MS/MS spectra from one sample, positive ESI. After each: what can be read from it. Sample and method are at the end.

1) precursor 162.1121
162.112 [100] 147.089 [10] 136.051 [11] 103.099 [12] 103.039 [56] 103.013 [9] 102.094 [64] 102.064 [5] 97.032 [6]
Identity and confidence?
Composition C7H16NO3+; not identified further. A better scan would help confirm this. tR 0.3 min.

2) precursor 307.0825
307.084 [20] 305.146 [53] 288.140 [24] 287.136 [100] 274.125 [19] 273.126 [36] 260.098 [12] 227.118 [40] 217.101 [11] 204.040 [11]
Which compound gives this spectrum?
Ion formula probably C13H15N4O3S+. A better scan would help confirm this. Much of the strong signal is not assigned to this ion. tR 2.6 min.

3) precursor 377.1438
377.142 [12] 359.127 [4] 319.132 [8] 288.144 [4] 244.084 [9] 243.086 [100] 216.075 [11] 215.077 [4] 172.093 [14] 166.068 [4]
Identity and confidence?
[M+H]+ of C17H20N4O6; best candidate, uncertain: Riboflavin, Cc1cc2nc3c(=O)[nH]c(=O)nc-3n(CC(O)C(O)C(O)CO)c2cc1C. Class: Pteridines and derivatives. (p = 0.58). tR 2.8 min.
Fragment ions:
  215.077 C7H11N4O4+
  216.075 C11H10N3O2+
  244.084 C16H10N3+
  377.142 C17H21N4O6+ (precursor)
Ranked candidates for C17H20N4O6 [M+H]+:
  Riboflavin, Cc1cc2nc3c(=O)[nH]c(=O)nc-3n(CC(O)C(O)C(O)CO)c2cc1C (58%)
  Cc1ccc2c(nc3c(=O)[nH]c(=O)nc-3n2CC(O)C(O)C(O)CO)c1C (7%)
  not listed (35%)

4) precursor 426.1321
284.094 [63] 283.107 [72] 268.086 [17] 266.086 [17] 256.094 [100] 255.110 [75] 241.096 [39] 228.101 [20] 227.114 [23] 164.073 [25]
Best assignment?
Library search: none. Tentative formulas, best first: C21H25NNaO5S+, score 0.36; C19H25NO8P+, score 0.28; C18H24N3O7S+, score 0.26. tR 2.9 min.

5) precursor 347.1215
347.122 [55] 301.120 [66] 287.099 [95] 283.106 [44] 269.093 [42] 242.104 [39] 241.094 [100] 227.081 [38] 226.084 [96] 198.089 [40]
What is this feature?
Likely formula C17H18N2O6 ([M+H]+, ion C17H19N2O6+). A better scan would help confirm this. (p = 0.76). tR 2.9 min.
Fragment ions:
  198.089 C13H12NO+
  226.084 C14H12NO2+
  227.081 C13H11N2O2+
  241.094 C14H13N2O2+
  269.093 C15H13N2O3+ loss of C2H6O3
  283.106 C16H15N2O3+ loss of CH2O2 + H2O
  287.099 C15H15N2O4+ loss of C2H4O2
  301.120 C16H17N2O4+ loss of CH2O2
  347.122 C17H19N2O6+ (precursor)

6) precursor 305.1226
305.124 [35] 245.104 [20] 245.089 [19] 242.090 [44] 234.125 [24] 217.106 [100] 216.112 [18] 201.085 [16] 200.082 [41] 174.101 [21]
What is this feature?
Likely formula C14H16N4O4 ([M+H]+, ion C14H17N4O4+). (p = 0.72). tR 3.0 min.
Fragment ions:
  174.101 C10H12N3+
  216.112 C12H14N3O+ loss of C2H3NO3
  217.106 C11H13N4O+ loss of C3H4O3
  234.125 C12H16N3O2+ loss of C2HNO2
  242.090 C13H12N3O2+ loss of CH5NO2
  245.089 C13H13N2O3+ loss of CH4N2O
  245.104 C12H13N4O2+ loss of C2H4O2
  305.124 C14H17N4O4+ (precursor)

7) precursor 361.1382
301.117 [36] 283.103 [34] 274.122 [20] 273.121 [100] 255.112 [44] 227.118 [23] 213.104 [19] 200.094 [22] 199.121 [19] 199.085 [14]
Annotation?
Likely formula C18H20N2O6 ([M+H]+, ion C18H21N2O6+). (p = 0.84). tR 3.1 min.
Fragment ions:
  199.085 C12H11N2O+
  199.121 C13H15N2+
  227.118 C14H15N2O+
  255.112 C15H15N2O2+
  273.121 C15H17N2O3+ loss of C3H4O3
  301.117 C16H17N2O4+ loss of C2H4O2

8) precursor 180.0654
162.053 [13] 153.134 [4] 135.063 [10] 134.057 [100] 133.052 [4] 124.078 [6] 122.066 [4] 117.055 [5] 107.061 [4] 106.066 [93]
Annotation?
Likely formula C9H9NO3 ([M+H]+, ion C9H10NO3+). A better scan would help confirm this. (p = 0.92). tR 3.4 min.
Fragment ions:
  106.066 C7H8N+ loss of C2H2O3
  162.053 C9H8NO2+ loss of H2O
Ranked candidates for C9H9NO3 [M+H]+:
  O=C(O)CCC(=O)c1cccnc1 (24%)
  C=NC1=CC2OC2(C=CC(=O)O)C1 (11%)
  1-hydroxy-7,9a-dihydro-1H-quinolizine-2,6-dione, O=C1C=CN2C(=O)CC=CC2C1O (5%)
  not listed (60%)

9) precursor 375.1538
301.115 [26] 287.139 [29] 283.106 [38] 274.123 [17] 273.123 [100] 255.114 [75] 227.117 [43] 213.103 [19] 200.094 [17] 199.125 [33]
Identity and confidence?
Likely formula C19H22N2O6 ([M+H]+, ion C19H23N2O6+). (p = 0.84). tR 3.5 min.
Fragment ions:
  213.103 C13H13N2O+
  227.117 C14H15N2O+
  255.114 C15H15N2O2+
  273.123 C15H17N2O3+
  283.106 C16H15N2O3+ loss of C3H8O3
  287.139 C16H19N2O3+ loss of C3H4O3
  301.115 C16H17N2O4+ loss of C3H6O2

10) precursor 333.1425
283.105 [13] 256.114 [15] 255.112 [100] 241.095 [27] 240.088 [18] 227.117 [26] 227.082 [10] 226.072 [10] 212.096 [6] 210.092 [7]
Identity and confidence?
Likely formula C17H20N2O5 ([M+H]+, ion C17H21N2O5+). (p = 0.89). tR 3.7 min.
Fragment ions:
  210.092 C14H12NO+
  226.072 C10H12NO5+
  227.082 C13H11N2O2+
  227.117 C14H15N2O+
  241.095 C14H13N2O2+ loss of C3H8O3
  255.112 C15H15N2O2+ loss of C2H6O3
  283.105 C16H15N2O3+ loss of CH6O2

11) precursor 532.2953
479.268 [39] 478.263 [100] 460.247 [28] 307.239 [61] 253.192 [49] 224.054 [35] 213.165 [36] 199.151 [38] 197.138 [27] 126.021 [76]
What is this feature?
Likely formula C26H45NO8S ([M+H]+, ion C26H46NO8S+). Class: Steroids and steroid derivatives. (p = 0.88). tR 4.0 min.
Fragment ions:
  126.021 C2H8NO3S+
  199.151 C12H23S+
  253.192 C19H25+
  307.239 C23H31+
  460.247 C26H38NO4S+ loss of H8O4
  478.263 C26H40NO5S+ loss of 3 H2O
Ranked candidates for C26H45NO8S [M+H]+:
  CC(CC(O)C(=O)NCCS(=O)(=O)O)C1CCC2C3C(O)CC4CC(O)CCC4(C)C3CC(O)C12C (45%)
  CC(CC(O)C(=O)NCCS(=O)(=O)O)C1CC(O)C2C3C(O)CC4CC(O)CCC4(C)C3CCC12C (7%)
  not listed (48%)

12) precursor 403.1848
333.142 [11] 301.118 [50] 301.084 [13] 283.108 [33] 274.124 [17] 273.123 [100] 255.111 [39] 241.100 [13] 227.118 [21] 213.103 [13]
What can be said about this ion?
Likely formula C21H26N2O6 ([M+H]+, ion C21H27N2O6+). (p = 0.79). tR 4.0 min.
Fragment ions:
  213.103 C13H13N2O+
  227.118 C14H15N2O+
  241.100 C19H13+
  255.111 C15H15N2O2+
  273.123 C15H17N2O3+
  283.108 C16H15N2O3+
  301.084 C15H13N2O5+
  301.118 C16H17N2O4+
  333.142 C17H21N2O5+ loss of C4H6O

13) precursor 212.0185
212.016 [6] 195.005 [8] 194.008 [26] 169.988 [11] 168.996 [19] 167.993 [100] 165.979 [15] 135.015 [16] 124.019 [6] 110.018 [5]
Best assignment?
Likely 2-(1,3-benzothiazol-2-ylsulfanyl)ethanol, OCCSc1nc2ccccc2s1 (C9H9NOS2, [M+H]+). Class: Benzothiazoles. (p = 0.72). tR 4.1 min.
Fragment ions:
  124.019 C6H6NS+ loss of C3H4OS
  165.979 C7H4NS2+ loss of C2H6O
  167.993 C7H6NS2+ loss of C2H4O
  194.008 C9H8NS2+ loss of H2O
Ranked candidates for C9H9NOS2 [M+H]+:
  2-(1,3-benzothiazol-2-ylsulfanyl)ethanol, OCCSc1nc2ccccc2s1 (72%)
  1-(1,3-benzothiazol-2-ylsulfanyl)ethanol, CC(O)Sc1nc2ccccc2s1 (3%)
  2-(2,1-benzothiazol-3-ylsulfanyl)ethanol, OCCSc1snc2ccccc12 (3%)
  not listed (22%)

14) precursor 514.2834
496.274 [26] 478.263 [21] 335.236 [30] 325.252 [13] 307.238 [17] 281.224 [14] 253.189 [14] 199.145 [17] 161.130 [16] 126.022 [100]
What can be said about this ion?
Likely formula C26H43NO7S ([M+H]+, ion C26H44NO7S+). Class: Steroids and steroid derivatives. (p = 0.82). tR 4.1 min.
Fragment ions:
  126.022 C2H8NO3S+
  161.130 C12H17+
  199.145 C15H19+
  281.224 C21H29+
  307.238 C23H31+
  478.263 C26H40NO5S+ loss of 2 H2O
  496.274 C26H42NO6S+ loss of H2O
Ranked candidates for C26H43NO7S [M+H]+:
  CC(CC(O)C(=O)NCCS(=O)(=O)O)C1CCC2C3C(O)CC4CC(=O)CCC4(C)C3CCC12C (in silico) (15%)
  CC(C=CC(=O)NCCS(=O)(=O)O)C1CCC2C3C(O)C(O)C4CC(O)CCC4(C)C3CCC12C (6%)
  not listed (79%)

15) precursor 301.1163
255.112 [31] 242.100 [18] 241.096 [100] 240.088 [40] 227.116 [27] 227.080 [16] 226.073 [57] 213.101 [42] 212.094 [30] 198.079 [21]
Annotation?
Likely formula C16H16N2O4 ([M+H]+, ion C16H17N2O4+). (p = 0.77). tR 4.1 min.
Fragment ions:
  213.101 C13H13N2O+ loss of C3H4O3
  227.080 C13H11N2O2+ loss of C3H6O2
  227.116 C14H15N2O+ loss of C2H2O3
  241.096 C14H13N2O2+ loss of C2H4O2
  255.112 C15H15N2O2+ loss of CH2O2

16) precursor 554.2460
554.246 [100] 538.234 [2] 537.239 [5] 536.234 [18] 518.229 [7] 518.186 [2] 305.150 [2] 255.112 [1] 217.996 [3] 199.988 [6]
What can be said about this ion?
Ion formula probably C29H36N3O8+. A better scan would help confirm this. (p = 0.70). tR 4.4 min.
Fragment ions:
  255.112 C15H15N2O2+
  518.229 C29H32N3O6+ loss of 2 H2O
  536.234 C29H34N3O7+ loss of H2O
  554.246 C29H36N3O8+ (precursor)

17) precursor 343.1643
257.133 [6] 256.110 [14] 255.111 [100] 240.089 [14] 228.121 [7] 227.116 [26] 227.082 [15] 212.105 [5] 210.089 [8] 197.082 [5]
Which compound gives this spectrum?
Likely formula C19H22N2O4 ([M+H]+, ion C19H23N2O4+). (p = 0.79). tR 4.4 min.
Fragment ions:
  197.082 C10H13O4+
  210.089 C14H12NO+
  212.105 C14H14NO+
  227.116 C14H15N2O+
  255.111 C15H15N2O2+ loss of C4H8O2

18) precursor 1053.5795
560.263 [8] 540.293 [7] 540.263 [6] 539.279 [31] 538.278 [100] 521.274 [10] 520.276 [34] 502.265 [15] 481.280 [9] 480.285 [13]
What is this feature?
Ion formula probably C52H90N2NaO14S2+. Much of the strong signal is not assigned to this ion. tR 4.4 min.

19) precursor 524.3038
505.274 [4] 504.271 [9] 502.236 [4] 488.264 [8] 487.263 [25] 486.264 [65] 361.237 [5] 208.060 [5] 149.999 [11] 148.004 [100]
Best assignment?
Ion formula probably C28H46NO6S+. This ion alone may not settle the call. (p = 0.79). tR 4.6 min.
Fragment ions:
  148.004 C4H6NO3S+
  149.999 C7H4NOS+
  208.060 C10H10NO4+

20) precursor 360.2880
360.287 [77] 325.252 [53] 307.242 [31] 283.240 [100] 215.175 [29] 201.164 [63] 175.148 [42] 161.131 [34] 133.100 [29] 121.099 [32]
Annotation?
[M+H-H2O]+ of C23H39NO3; best candidate, uncertain: CC(CC(N)=O)C1CCC2C3C(O)CC4CC(O)CCC4(C)C3CCC12C. Class: Steroids and steroid derivatives. (p = 0.62). tR 4.7 min.
Fragment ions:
  121.099 C9H13+
  133.100 C10H13+
  161.131 C12H17+
  175.148 C13H19+
  201.164 C15H21+
  283.240 C21H31+ loss of C2H7NO2
  307.242 C23H31+ loss of 2 H2O + NH3
  325.252 C23H33O+ loss of H2O + NH3
  360.287 C23H38NO2+ (precursor)
Ranked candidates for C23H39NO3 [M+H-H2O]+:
  CC(CC(N)=O)C1CCC2C3C(O)CC4CC(O)CCC4(C)C3CCC12C (62%)
  CC(CC(N)=O)C1CCC2C3CCC4CC(O)CCC4(C)C3CC(O)C12C (7%)
  not listed (31%)

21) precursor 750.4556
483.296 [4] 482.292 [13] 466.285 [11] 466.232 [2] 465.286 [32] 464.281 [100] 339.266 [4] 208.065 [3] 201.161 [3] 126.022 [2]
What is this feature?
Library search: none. Tentative formulas, best first: C37H69NO12P+, score 0.18. tR 4.7 min.

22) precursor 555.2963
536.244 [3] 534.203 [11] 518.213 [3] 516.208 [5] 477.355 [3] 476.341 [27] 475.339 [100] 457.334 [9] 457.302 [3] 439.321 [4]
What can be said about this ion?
Likely formula C27H48O8S ([M+Na]+, ion C27H48NaO8S+). Class: Steroids and steroid derivatives. A better scan would help confirm this. (p = 0.89). tR 4.9 min.
Fragment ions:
  475.339 C27H48NaO5+ loss of SO3

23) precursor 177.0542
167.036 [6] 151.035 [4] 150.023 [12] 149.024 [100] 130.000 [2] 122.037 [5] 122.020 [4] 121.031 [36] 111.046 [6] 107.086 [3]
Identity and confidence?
Composition C10H9O3+; not identified further. A better scan would help confirm this. (p = 0.98). tR 4.9 min.
Fragment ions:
  149.024 C8H5O3+ loss of C2H4
Ranked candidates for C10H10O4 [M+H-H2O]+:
  Monoethyl phthalate, CCOC(=O)c1ccccc1C(=O)O (32%)
  not listed (68%)

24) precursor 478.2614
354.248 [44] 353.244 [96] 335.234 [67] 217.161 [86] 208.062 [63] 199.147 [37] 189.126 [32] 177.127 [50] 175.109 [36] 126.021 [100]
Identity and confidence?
Likely formula C26H39NO5S ([M+H]+, ion C26H40NO5S+). Class: Steroids and steroid derivatives. (p = 0.89). tR 4.9 min.
Fragment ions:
  126.021 C2H8NO3S+
  175.109 C12H15O+
  177.127 C12H17O+
  189.126 C13H17O+
  199.147 C15H19+
  208.062 C7H14NO4S+
  217.161 C12H25OS+
  335.234 C24H31O+
  353.244 C24H33O2+
Ranked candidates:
  CC(CCC(=O)NCCS(=O)(=O)O)C1CCC2C3C=CC4=CC(=O)CCC4(C)C3CCC12C as [M+H]+ (in silico) (17%)
  CC(CCC(=O)NCCS(=O)(=O)O)C1CCC2C3C(O)CC4=CC(=O)CCC4(C)C3CCC12C as [M+H-H2O]+ (6%)
  not listed (77%)

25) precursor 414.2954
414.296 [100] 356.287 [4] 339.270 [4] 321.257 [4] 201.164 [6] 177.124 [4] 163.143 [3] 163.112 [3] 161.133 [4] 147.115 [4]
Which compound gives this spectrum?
[M+H-2H2O]+ of C26H43NO5; best candidate, uncertain: Glycoursodeoxycholic acid, CC(CCC(=O)NCC(=O)O)C1CCC2C3C(O)CC4CC(O)CCC4(C)C3CCC12C. Class: Steroids and steroid derivatives. A better scan would help confirm this. (p = 0.61). tR 5.1 min.
Fragment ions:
  147.115 C11H15+
  161.133 C12H17+
  163.112 C11H15O+
  201.164 C15H21+
  321.257 C24H33+ loss of C2H7NO3
  339.270 C24H35O+ loss of C2H5NO2
  414.296 C26H40NO3+ (precursor)
Ranked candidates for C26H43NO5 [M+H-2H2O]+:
  Glycoursodeoxycholic acid, CC(CCC(=O)NCC(=O)O)C1CCC2C3C(O)CC4CC(O)CCC4(C)C3CCC12C (61%)
  Glycohyodeoxycholic acid, CC(CCC(=O)NCC(=O)O)C1CCC2C3CC(O)C4CC(O)CCC4(C)C3CCC12C (5%)
  glycodeoxycholic acid, CC(CCC(=O)NCC(=O)O)C1CCC2C3CCC4CC(O)CCC4(C)C3CC(O)C12C (4%)
  not listed (30%)

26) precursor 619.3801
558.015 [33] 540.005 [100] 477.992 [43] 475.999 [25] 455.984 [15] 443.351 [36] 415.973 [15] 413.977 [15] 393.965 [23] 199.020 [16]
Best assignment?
Ion formula probably C35H55O9+. A better scan would help confirm this. Much of the strong signal is not assigned to this ion. tR 5.7 min.

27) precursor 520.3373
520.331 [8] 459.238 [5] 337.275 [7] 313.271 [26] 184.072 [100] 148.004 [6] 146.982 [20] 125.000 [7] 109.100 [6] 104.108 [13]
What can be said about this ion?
Tentatively the lipid LPC 18:2 (C26H50NO7P, [M+H]+). (p = 0.51). tR 5.8 min.
Fragment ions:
  104.108 C5H14NO+
  109.100 C8H13+
  125.000 C2H6O4P+
  146.982 C4H4O4P+
  184.072 C5H15NO4P+
  313.271 C19H37O3+
  520.331 C26H51NO7P+ (precursor)

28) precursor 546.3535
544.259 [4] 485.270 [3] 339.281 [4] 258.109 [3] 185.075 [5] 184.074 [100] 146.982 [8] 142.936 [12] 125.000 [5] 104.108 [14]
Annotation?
Likely the lipid LPC 20:3 (C28H52NO7P, [M+H]+). (p = 0.71). tR 5.9 min.
Fragment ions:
  104.108 C5H14NO+
  125.000 C2H6O4P+
  146.982 C4H4O4P+

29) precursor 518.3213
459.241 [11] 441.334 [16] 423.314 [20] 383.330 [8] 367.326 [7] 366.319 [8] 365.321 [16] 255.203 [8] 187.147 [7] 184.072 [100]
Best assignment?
Ion formula probably C26H49NO7P+. Class: Glycerophospholipids. (p = 0.78). tR 6.0 min.
Fragment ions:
  184.072 C5H15NO4P+
  187.147 C14H19+

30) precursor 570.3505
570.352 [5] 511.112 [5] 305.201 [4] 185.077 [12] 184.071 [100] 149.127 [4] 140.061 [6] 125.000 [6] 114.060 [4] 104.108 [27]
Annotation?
Likely formula C30H52NO7P ([M+H]+, ion C30H53NO7P+). Class: Glycerophospholipids. A better scan would help confirm this. (p = 0.75). tR 6.0 min.
Fragment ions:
  104.108 C5H14NO+
  125.000 C2H6O4P+
  184.071 C5H15NO4P+
  570.352 C30H53NO7P+ (precursor)

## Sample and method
Source given for the study: animalia
MS platform: maXis
Preparation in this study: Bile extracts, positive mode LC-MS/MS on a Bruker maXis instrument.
Material: bile
Method: positive mode LC-MS/MS, maXis
Study: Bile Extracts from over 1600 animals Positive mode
Tags: Bile Acids, Animals, Bile Salts
